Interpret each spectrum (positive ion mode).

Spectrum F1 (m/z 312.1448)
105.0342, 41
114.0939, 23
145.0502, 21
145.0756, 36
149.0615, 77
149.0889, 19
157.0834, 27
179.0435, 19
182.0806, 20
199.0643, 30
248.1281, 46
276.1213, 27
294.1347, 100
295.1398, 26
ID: Ion formula probably C15H22NO6+. RT 1.1 min.

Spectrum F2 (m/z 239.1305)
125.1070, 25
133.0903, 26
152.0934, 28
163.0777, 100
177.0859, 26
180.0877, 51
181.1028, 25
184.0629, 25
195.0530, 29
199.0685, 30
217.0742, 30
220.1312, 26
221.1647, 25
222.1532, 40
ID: Low-mass fragments fit 125.1070 C7H13N2+. No confident formula. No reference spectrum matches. RT 1.1 min.

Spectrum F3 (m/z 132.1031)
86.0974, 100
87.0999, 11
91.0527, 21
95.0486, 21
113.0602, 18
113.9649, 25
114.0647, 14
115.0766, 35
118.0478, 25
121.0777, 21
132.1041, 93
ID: Mass differences fit NH3 to 115.0766, CH2O2 to 86.0974. No confident formula. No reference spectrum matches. RT 1.1 min.

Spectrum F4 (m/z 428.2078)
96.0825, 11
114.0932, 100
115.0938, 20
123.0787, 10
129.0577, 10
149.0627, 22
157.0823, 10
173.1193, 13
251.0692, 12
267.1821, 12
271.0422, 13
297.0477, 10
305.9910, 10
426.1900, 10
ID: Ion formula probably C24H30NO6+. This scan alone may not settle the call. Some main peaks are unassigned, so the spectrum may be mixed. RT 1.1 min.

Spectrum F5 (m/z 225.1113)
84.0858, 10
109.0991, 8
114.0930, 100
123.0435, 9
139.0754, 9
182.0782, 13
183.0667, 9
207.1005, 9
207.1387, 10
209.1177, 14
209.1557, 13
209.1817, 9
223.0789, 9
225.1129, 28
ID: Ion formula probably C12H17O4+. This scan alone may not settle the call. Some main peaks are unassigned, so the spectrum may be mixed. RT 1.2 min.

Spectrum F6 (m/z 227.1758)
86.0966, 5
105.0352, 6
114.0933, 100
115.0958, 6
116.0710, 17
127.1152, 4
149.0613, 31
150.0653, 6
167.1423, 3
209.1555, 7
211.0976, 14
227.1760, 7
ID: Ion formula probably C12H23N2O2+. This scan alone may not settle the call. Some main peaks are unassigned, so the spectrum may be mixed. RT 1.2 min.

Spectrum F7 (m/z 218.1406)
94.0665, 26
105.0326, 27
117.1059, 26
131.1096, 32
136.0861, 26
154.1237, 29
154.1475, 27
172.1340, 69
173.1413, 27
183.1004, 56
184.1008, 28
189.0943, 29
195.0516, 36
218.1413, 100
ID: Mass differences fit CH2O2 to 172.1340, CH2O2 + H2O to 154.1237. Low-mass fragments fit 136.0861 C7H10N3+. No confident formula. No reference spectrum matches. RT 1.2 min.

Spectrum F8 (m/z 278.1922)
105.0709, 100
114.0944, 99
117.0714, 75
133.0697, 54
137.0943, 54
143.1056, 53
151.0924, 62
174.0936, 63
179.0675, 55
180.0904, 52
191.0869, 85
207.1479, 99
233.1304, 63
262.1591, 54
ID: Ion formula probably C20H24N+. This scan alone may not settle the call. Some main peaks are unassigned, so the spectrum may be mixed. RT 1.3 min.

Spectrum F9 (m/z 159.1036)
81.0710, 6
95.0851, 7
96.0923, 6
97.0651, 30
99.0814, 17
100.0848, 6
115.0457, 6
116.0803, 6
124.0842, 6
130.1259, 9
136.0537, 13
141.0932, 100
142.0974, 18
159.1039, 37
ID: Mass differences fit H2O to 141.0932, C2H4O2 to 99.0814. Low-mass fragments fit 97.0651 C6H9O+. No confident formula. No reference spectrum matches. RT 1.3 min.

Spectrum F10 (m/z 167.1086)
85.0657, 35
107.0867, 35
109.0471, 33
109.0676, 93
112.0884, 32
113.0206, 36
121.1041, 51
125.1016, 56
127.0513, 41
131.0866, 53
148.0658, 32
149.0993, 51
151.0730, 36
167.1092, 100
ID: Mass differences fit 2 H2O to 131.0866, C2H4O2 to 107.0867. No confident formula. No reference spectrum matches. RT 1.3 min.

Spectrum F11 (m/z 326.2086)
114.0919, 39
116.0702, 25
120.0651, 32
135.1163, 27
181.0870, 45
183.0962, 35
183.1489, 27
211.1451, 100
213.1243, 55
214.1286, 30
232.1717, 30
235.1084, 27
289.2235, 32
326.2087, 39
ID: Low-mass fragments fit 135.1163 C10H15+, 120.0651 C4H10NO3+, 116.0702 C5H10NO2+. No confident formula. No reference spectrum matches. RT 1.3 min.

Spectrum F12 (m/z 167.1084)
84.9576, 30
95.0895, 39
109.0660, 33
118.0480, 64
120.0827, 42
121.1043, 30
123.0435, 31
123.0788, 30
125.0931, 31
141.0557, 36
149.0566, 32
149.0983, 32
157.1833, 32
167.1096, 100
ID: Mass differences fit H2O to 149.0983. No confident formula. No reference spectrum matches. RT 1.3 min.

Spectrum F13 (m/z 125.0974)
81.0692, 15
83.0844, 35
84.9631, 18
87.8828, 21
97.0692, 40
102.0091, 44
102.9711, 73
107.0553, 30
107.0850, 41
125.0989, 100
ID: Low-mass fragments fit 107.0850 C8H11+, 81.0692 C6H9+. No confident formula. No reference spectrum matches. RT 1.3 min.

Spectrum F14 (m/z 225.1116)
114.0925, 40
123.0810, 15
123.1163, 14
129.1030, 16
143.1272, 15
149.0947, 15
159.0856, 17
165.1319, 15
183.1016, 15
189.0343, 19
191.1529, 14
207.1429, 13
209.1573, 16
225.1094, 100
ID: Low-mass fragments fit 123.1163 C9H15+. No confident formula. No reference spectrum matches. RT 1.3 min.

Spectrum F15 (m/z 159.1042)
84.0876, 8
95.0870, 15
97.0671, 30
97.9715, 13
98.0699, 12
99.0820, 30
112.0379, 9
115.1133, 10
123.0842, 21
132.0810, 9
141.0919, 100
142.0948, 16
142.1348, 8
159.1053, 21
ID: Mass differences fit H2O to 141.0919, C2H4O2 to 99.0820, CH2O2 + H2O to 95.0870. Low-mass fragments fit 132.0810 C9H10N+. No confident formula. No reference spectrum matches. RT 1.4 min.

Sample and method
Species: Homo sapiens
Acquired on: maXis
Preparation in this study: Swab samples analyzed by LC-MS on a C18 column in positive mode, maXis instrument.
Run details: material: swab, mouth; method: C18 column, positive mode, maXis
Title: Surferbiome London
MassIVE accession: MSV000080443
